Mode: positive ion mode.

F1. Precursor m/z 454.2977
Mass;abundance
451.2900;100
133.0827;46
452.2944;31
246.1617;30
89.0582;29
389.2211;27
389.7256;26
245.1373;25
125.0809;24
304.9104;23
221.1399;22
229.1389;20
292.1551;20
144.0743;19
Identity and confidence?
Fragments with one fitting formula: 89.0582 C4H9O2+. No confident formula. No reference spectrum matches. tR 612 s.

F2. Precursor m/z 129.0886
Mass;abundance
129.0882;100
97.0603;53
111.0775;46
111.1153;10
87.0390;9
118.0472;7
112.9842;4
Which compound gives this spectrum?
Losses from the precursor: H2O to 111.0775. No confident formula. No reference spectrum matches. tR 371 s.

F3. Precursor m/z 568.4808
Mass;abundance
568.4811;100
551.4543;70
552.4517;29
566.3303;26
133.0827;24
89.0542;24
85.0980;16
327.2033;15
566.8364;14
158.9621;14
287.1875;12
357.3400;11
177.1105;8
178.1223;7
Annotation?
The ion is C30H66NO8+. This scan alone may not settle the call. tR 638 s.

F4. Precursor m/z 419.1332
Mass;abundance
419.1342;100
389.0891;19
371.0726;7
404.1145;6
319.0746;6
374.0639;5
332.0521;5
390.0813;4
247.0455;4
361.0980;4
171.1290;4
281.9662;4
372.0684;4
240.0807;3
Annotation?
C21H23O9+; most likely C21H22O9 as [M+H]+. No structure assigned. tR 379 s.

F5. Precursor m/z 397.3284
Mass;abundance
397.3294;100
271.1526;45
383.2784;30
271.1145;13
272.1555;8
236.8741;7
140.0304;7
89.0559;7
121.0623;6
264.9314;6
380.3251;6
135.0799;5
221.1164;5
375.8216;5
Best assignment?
The ion is C22H46NaO4+. This ion alone may not settle the call. tR 645 s.

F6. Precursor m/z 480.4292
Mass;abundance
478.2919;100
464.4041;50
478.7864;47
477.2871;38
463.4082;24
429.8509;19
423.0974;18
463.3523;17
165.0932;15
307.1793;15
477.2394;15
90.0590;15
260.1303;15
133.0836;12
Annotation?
The ion is C26H58NO6+. This scan alone may not settle the call. Much of the strong signal is not assigned to this ion. tR 643 s.

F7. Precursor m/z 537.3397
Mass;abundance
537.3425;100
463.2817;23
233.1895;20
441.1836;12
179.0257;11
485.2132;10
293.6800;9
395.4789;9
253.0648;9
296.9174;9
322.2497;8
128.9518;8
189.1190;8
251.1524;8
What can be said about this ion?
The ion is C28H50NaO8+. This ion alone may not settle the call. tR 424 s.

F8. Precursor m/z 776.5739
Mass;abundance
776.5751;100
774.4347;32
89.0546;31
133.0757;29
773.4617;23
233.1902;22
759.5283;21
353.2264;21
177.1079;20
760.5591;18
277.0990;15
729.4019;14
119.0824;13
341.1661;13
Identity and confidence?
Ion formula probably C38H82NO14+. This scan alone may not settle the call. Much of the strong signal is not assigned to this ion. tR 502 s.

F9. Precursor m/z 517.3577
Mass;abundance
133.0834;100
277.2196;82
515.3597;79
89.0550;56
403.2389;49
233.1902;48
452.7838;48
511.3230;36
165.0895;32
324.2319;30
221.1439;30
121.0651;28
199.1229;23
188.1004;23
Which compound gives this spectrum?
Ion formula probably C28H51O8+. What was isolated is the M+2 isotope of that ion. tR 714 s.

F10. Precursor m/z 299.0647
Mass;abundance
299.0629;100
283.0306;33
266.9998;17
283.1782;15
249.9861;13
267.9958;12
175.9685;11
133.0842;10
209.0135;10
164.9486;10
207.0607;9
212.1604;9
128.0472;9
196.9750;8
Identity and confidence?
No confident formula. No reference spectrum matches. tR 472 s.

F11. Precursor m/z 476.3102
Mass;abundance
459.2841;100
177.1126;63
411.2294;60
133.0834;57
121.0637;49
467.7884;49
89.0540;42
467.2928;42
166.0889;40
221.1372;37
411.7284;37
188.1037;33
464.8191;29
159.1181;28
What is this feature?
Ion formula probably C20H46NO11+. This scan alone may not settle the call. Much of the strong signal is not assigned to this ion. tR 774 s.

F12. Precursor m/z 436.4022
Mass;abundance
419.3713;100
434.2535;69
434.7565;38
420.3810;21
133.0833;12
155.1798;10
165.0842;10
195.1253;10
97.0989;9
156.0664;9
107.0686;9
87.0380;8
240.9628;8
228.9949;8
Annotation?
The ion is C24H54NO5+. This scan alone may not settle the call. tR 644 s.

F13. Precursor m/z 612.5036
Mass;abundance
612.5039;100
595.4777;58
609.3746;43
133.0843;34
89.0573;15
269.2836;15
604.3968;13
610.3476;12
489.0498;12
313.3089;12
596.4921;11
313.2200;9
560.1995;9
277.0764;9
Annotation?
The ion is C32H70NO9+. This scan alone may not settle the call. tR 636 s.

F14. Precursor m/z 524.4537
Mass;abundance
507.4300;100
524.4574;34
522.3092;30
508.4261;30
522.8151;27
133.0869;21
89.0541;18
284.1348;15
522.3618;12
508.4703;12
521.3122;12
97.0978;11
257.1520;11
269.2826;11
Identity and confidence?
The ion is C28H62NO7+. This scan alone may not settle the call. tR 640 s.

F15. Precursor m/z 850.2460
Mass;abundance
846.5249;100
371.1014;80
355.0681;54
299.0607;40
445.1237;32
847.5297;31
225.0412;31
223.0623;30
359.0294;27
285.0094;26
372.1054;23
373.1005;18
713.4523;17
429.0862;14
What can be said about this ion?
Reads as siloxane background ion. This scan alone may not settle the call. Confidence 0.93. tR 802 s.

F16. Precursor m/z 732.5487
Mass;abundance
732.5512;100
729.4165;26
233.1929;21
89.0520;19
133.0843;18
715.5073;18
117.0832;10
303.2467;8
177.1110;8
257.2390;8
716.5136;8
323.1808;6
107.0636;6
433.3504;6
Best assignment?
Ion formula probably C36H78NO13+. This scan alone may not settle the call. tR 503 s.

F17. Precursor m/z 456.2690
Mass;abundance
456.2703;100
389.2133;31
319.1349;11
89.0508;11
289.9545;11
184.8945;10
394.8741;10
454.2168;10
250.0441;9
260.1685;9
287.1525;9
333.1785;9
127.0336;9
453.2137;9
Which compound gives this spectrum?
No confident formula. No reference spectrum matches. tR 830 s.

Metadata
Sample origin: Citrus sinensis
Mass spectrometer: maXis 4G
Study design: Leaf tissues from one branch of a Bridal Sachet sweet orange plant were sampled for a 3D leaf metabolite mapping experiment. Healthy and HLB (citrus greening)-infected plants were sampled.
Extract: ethanol (100%)
Material: leaf
Title: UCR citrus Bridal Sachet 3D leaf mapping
